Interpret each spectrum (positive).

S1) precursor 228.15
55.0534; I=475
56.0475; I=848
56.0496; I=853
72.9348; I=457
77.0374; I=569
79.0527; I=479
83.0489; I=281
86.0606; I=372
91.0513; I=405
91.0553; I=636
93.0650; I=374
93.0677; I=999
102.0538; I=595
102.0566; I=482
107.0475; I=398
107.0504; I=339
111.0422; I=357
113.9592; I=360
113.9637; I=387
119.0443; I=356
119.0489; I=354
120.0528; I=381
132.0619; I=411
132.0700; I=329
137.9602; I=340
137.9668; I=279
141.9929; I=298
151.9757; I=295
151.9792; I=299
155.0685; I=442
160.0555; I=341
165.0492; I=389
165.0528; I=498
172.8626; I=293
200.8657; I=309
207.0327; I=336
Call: By mass alone: 56.0496 C3H6N+. RT = 6.0 min

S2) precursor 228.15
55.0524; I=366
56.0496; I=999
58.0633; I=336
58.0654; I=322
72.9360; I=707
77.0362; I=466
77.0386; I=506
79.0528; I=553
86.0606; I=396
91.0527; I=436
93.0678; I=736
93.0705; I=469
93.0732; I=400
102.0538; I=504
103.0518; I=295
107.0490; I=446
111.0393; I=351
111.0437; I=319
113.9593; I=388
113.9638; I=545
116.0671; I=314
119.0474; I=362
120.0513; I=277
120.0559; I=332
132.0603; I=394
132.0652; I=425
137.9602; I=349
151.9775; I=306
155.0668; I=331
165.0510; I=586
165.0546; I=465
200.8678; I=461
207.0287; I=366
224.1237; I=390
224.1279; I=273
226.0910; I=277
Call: By mass alone: 120.0559 C6H6N3+, 77.0386 C6H5+, 58.0654 C3H8N+, 56.0496 C3H6N+. RT = 6.0 min

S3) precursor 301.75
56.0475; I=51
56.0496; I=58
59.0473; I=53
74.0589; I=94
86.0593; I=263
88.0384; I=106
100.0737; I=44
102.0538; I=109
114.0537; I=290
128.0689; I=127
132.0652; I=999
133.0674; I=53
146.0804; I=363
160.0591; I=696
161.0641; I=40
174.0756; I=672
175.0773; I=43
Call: By mass alone: 56.0496 C3H6N+. RT = 6.0 min

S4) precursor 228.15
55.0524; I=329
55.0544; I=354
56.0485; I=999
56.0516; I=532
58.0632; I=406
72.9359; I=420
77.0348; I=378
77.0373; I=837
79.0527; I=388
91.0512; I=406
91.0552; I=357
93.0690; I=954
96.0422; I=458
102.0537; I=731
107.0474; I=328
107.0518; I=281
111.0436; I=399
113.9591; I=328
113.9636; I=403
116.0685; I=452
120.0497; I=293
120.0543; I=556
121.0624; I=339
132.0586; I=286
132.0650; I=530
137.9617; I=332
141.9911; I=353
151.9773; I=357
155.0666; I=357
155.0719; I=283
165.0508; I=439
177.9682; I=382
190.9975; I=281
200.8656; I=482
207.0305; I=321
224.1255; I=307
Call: By mass alone: 55.0544 C4H7+. RT = 6.0 min

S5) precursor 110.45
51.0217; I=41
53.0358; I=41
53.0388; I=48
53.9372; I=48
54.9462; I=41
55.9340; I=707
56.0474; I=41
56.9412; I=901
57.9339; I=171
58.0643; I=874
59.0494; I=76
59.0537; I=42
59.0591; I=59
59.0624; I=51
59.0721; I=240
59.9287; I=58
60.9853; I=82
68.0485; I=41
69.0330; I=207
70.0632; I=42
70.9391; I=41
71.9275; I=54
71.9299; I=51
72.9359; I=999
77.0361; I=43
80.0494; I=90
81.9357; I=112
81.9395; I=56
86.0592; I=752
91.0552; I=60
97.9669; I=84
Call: No confident match or formula. RT = 6.0 min

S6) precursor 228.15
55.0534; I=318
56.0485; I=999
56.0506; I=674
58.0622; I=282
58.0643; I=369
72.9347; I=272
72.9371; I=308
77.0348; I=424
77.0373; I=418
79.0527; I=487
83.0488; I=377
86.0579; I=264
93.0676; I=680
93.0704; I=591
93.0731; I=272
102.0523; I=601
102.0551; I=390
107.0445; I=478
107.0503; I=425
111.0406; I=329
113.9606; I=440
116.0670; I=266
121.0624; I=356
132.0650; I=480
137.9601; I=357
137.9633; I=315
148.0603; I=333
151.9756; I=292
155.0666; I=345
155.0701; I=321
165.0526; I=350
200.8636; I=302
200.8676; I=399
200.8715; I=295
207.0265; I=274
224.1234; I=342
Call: By mass alone: 93.0704 C7H9+. RT = 6.0 min

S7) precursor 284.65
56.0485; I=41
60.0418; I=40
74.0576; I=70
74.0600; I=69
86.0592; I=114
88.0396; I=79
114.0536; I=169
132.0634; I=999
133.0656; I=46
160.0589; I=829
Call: By mass alone: 74.0600 C3H8NO+. RT = 6.0 min

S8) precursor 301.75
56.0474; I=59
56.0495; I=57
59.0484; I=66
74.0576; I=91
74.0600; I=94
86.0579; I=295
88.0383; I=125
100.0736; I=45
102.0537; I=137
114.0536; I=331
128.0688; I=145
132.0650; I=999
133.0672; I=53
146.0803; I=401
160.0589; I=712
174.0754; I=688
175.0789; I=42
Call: By mass alone: 74.0600 C3H8NO+, 56.0495 C3H6N+. RT = 6.0 min

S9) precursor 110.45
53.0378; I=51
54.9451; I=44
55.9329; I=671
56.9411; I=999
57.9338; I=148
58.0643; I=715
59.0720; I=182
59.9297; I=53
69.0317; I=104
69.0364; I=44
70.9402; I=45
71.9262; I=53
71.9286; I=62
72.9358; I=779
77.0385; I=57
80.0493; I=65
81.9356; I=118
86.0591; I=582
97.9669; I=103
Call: No confident match or formula. RT = 6.1 min

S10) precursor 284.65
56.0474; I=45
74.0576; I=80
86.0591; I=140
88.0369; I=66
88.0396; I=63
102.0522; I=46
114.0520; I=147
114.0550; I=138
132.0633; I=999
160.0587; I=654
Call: Not annotated. RT = 6.1 min

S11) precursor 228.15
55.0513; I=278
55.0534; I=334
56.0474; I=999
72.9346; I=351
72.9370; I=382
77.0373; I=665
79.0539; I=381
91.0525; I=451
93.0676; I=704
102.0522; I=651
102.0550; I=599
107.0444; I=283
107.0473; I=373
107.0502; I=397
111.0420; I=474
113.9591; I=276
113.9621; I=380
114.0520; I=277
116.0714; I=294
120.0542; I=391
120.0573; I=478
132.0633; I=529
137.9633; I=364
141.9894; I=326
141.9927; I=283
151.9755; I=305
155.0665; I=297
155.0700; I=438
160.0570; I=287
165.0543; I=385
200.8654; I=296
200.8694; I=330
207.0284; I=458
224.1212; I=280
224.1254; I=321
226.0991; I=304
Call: By mass alone: 79.0539 C6H7+. RT = 6.1 min

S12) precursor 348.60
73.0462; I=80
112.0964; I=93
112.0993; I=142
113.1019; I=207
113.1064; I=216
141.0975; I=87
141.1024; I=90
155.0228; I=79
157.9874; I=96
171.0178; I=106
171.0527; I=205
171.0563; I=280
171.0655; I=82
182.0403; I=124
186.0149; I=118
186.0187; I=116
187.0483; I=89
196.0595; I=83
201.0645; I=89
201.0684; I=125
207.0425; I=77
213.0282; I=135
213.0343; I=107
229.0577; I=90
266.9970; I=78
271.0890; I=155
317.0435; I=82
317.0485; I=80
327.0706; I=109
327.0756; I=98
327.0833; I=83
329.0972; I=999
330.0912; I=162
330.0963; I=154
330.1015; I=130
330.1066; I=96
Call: By mass alone: 141.1024 C7H13N2O+. RT = 6.1 min

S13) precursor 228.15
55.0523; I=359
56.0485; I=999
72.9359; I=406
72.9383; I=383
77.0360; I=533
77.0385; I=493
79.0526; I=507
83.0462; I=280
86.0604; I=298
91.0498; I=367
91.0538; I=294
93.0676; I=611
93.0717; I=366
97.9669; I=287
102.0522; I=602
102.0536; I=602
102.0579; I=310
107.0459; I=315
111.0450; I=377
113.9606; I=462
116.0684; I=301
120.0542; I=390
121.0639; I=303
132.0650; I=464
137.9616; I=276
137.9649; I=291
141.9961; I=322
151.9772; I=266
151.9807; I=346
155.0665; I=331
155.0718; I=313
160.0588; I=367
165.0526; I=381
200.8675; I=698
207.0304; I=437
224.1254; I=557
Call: By mass alone: 91.0538 C7H7+, 77.0385 C6H5+. RT = 6.1 min

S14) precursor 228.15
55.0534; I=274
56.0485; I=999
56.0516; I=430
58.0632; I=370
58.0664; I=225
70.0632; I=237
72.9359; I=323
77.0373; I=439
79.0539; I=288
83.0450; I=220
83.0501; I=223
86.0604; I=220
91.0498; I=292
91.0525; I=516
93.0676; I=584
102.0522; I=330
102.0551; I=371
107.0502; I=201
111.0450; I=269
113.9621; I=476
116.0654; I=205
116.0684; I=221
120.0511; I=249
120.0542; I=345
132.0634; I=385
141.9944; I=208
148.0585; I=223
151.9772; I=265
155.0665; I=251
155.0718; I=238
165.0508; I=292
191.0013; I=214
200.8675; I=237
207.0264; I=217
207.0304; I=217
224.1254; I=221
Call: By mass alone: 79.0539 C6H7+. RT = 6.1 min

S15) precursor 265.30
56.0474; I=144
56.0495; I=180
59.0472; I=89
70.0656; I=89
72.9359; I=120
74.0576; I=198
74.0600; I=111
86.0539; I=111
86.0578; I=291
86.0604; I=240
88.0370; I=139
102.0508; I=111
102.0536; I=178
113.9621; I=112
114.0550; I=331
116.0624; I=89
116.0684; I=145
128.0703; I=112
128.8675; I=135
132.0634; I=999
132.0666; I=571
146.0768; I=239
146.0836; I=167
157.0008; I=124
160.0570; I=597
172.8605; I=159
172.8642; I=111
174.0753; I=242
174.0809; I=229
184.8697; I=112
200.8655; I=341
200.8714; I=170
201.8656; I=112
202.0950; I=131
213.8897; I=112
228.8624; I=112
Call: By mass alone: 56.0495 C3H6N+. RT = 6.1 min

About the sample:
Organism listed for the study: Water
Method: in-house method, reversed-phase LC-HRMS
Material: river water passive sampler extract
Accession: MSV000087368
